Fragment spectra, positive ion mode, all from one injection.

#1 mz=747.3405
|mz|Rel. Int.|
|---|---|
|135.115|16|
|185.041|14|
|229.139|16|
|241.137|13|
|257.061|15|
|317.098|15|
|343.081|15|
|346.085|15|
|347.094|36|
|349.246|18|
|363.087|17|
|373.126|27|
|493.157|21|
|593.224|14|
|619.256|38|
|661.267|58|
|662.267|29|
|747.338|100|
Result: No formula scored well. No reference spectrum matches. tR 269 s.

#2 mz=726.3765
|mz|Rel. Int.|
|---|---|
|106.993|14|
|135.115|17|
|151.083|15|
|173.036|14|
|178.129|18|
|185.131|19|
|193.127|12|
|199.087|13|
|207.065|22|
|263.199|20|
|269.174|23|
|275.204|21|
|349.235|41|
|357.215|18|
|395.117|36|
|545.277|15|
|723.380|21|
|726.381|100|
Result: C34H53N7NaO9+; most likely C34H53N7O9 as [M+Na]+. No structure assigned. A better scan would help confirm this. tR 270 s.
Peak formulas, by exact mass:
- 726.381 = precursor
- 275.204 = C12H27N4O3+
- 199.087 = C12H11N2O+
- 185.131 = C14H17+

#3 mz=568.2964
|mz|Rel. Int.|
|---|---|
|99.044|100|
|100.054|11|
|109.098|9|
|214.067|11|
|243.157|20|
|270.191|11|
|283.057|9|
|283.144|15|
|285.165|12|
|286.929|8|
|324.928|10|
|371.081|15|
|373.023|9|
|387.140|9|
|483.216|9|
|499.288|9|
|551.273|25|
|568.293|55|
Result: Tentative formulas, best first: C29H43N3NaO7+, score 0.11. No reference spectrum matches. tR 271 s.

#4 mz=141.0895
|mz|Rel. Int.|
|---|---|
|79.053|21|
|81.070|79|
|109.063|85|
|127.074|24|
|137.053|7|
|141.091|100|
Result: Best ion formula, uncertain: C8H13O2+. A better scan would help confirm this. tR 273 s.
Peak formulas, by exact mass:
- 141.091 = precursor
- 127.074 = C7H11O2+ (loss of CH2)
- 109.063 = C7H9O+ (loss of CH4O)
- 81.070 = C6H9+ (loss of C2H4O2)
- 79.053 = C6H7+ (loss of C2H6O2)

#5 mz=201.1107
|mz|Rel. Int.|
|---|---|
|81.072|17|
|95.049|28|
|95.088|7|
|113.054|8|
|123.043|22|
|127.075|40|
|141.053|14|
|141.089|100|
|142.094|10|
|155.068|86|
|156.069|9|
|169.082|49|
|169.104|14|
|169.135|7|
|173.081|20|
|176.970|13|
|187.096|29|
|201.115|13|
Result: C10H17O4+; most likely C10H16O4 as [M+H]+. No structure assigned. tR 275 s.
Peak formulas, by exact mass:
- 187.096 = C9H15O4+ (loss of CH2)
- 173.081 = C8H13O4+ (loss of C2H4)
- 155.068 = C8H11O3+ (loss of C2H6O)
- 141.089 = C8H13O2+ (loss of C2H4O2)
- 141.053 = C7H9O3+ (loss of C3H8O)
- 127.075 = C7H11O2+ (loss of C3H6O2)
- 123.043 = C7H7O2+ (loss of C3H10O2)
- 95.049 = C6H7O+

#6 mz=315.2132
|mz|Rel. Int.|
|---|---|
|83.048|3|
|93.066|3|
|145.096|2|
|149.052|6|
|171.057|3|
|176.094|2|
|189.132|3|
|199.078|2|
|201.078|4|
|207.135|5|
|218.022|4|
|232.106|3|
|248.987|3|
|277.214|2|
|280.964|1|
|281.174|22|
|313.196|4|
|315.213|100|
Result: The ion is C15H32NaO5+. Another ion of the same compound would help confirm this. tR 275 s.

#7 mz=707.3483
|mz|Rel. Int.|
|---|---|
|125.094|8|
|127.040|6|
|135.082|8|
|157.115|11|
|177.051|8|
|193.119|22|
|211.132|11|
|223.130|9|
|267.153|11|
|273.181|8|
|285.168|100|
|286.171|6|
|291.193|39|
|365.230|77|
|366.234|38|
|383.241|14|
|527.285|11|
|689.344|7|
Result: Best ion formula, uncertain: C33H55O16+. tR 277 s.
Peak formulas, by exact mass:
- 527.285 = C27H43O10+
- 383.241 = C21H35O6+
- 365.230 = C21H33O5+
- 291.193 = C18H27O3+
- 285.168 = C15H25O5+
- 223.130 = C13H19O3+
- 211.132 = C12H19O3+
- 127.040 = C6H7O3+

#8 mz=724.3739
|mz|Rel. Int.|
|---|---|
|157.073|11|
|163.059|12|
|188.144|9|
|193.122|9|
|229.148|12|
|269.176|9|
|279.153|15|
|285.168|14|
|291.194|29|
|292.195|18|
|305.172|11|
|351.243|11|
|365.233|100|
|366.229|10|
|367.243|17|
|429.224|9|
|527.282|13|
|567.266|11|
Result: Best ion formula, uncertain: C33H58NO16+. tR 277 s.
Peak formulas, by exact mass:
- 567.266 = C25H43O14+
- 527.282 = C27H43O10+
- 367.243 = C28H31+
- 366.229 = C20H32NO5+
- 365.233 = C21H33O5+
- 305.172 = C18H25O4+
- 291.194 = C18H27O3+
- 285.168 = C15H25O5+
- 193.122 = C12H17O2+
- 188.144 = C13H18N+
- 163.059 = C6H11O5+

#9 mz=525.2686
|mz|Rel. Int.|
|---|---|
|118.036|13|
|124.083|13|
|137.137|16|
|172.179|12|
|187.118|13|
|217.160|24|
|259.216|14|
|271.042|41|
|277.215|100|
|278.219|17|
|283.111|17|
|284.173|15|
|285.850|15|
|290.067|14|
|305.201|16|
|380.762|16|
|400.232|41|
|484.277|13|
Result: Best ion formula, uncertain: C27H41O10+. This spectrum alone may not be enough to confirm it. tR 284 s.

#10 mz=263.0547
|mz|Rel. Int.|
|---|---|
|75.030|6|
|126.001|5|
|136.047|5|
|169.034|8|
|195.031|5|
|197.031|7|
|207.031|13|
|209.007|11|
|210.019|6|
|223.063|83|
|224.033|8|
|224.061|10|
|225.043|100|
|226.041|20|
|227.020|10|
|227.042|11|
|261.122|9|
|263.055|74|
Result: Reads as siloxane background ion. tR 286 s.

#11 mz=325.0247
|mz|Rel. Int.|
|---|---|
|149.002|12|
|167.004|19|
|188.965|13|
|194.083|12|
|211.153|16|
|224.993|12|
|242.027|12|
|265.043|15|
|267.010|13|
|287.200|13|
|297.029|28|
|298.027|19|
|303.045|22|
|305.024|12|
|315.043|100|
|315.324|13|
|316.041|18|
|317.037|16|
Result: Mass differences fit CO to 297.029. No formula scored well. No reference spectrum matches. tR 287 s.

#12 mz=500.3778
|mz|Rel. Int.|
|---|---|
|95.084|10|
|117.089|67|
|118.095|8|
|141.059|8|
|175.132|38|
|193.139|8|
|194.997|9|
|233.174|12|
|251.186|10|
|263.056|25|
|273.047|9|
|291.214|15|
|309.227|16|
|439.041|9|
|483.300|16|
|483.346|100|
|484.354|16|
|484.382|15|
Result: The ion is C24H54NO9+. A better scan would help confirm this. tR 288 s.

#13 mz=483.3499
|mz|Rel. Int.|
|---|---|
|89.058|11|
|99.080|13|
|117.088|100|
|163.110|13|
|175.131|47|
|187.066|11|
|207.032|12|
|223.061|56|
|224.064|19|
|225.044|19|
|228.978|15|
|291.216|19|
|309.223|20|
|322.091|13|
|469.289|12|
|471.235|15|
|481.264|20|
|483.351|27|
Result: Best ion formula, uncertain: C24H51O9+. Some main peaks are unassigned, so the spectrum may be mixed. tR 288 s.

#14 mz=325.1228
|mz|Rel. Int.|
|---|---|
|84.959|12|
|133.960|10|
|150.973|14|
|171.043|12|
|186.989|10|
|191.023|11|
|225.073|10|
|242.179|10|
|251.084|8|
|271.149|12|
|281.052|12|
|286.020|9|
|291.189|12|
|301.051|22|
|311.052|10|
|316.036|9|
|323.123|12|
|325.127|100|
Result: The ion is C14H22NaO7+. Another ion of the same compound would help confirm this. tR 288 s.

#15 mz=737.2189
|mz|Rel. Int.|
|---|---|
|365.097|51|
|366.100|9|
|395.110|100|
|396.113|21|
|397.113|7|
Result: Best ion formula, uncertain: C32H42NaO18+. A better scan would help confirm this. tR 295 s.

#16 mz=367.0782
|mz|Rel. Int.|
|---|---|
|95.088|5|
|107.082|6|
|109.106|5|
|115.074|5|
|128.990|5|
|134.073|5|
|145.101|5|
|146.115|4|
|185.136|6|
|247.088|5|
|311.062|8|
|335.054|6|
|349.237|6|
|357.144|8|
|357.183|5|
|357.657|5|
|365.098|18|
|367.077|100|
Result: Best ion formula, uncertain: C18H16NaO7+. A better scan would help confirm this. tR 295 s.

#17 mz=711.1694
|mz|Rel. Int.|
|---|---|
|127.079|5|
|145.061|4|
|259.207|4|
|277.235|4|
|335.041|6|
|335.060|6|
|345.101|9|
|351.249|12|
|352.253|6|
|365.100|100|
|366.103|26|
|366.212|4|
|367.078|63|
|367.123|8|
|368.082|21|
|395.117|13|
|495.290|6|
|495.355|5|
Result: Best ion formula, uncertain: C36H32NaO14+. tR 295 s.
Peak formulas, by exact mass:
- 145.061 = C8H10NaO+

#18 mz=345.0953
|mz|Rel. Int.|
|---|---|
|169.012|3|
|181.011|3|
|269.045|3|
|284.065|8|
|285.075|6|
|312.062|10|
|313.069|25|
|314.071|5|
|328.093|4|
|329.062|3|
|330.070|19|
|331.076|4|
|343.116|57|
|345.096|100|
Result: The ion is C18H17O7+. Class: Flavonoids. tR 296 s.
Peak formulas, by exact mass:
- 345.096 = precursor
- 329.062 = C17H13O7+ (loss of CH4)
- 313.069 = C17H13O6+ (loss of CH4O)
- 285.075 = C16H13O5+ (loss of C2H4O2)
- 269.045 = C15H9O5+ (loss of C3H8O2)
- 181.011 = C8H5O5+
- 169.012 = C7H5O5+

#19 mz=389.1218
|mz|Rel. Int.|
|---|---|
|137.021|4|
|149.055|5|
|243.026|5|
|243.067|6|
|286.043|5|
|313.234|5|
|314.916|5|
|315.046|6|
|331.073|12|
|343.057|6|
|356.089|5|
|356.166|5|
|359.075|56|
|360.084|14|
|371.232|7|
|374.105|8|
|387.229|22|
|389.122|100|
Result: C20H21O8+; most likely C20H20O8 as [M+H]+. No structure assigned. A better scan would help confirm this. tR 296 s.
Peak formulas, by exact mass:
- 389.122 = precursor
- 359.075 = C18H15O8+ (loss of C2H6)
- 243.026 = C13H7O5+

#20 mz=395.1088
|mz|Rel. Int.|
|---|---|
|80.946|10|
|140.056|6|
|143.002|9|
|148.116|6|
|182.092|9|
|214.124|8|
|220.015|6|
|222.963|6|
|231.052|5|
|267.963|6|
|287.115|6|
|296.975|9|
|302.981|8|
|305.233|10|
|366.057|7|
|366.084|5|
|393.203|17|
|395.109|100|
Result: Best ion formula, uncertain: C20H20NaO7+. A better scan would help confirm this. tR 296 s.

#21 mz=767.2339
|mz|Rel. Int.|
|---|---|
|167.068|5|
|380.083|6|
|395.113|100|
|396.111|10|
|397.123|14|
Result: Best ion formula, uncertain: C40H40NaO14+. tR 296 s.

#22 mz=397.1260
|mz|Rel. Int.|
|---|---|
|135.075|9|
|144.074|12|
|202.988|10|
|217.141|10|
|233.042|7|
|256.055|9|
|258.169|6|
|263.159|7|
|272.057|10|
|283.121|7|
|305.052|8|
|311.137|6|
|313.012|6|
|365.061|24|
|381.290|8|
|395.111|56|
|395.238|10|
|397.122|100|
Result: Best ion formula, uncertain: C20H22NaO7+. A better scan would help confirm this. tR 297 s.

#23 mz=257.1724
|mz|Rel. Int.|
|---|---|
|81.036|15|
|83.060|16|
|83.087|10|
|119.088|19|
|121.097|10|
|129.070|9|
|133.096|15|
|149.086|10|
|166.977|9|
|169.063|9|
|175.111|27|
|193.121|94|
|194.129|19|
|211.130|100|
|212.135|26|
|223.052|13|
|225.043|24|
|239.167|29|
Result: Best ion formula, uncertain: C14H25O4+. A better scan would help confirm this. tR 299 s.
Peak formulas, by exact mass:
- 211.130 = C12H19O3+ (loss of C2H6O)
- 193.121 = C12H17O2+ (loss of C2H8O2)
- 175.111 = C12H15O+ (loss of C2H10O3)
- 129.070 = C10H9+
- 83.087 = C6H11+

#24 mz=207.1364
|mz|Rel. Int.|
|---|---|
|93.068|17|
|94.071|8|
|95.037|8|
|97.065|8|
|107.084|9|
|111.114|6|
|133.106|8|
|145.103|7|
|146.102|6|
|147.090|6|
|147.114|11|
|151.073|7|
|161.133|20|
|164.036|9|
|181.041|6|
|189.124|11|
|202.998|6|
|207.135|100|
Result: The ion is C13H19O2+. A better scan would help confirm this. tR 303 s.

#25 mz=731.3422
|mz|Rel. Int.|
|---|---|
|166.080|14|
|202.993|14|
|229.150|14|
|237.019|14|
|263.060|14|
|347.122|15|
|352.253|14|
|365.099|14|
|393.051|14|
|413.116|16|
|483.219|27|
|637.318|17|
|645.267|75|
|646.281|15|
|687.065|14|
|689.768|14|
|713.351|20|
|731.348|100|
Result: No formula scored well. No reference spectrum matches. tR 305 s.

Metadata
Organism: Citrus sinensis
MS platform: maXis 4G
Study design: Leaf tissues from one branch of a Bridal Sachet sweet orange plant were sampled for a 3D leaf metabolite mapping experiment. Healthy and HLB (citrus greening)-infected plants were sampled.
Sample: material: leaf; extract: ethanol (100%)
Title: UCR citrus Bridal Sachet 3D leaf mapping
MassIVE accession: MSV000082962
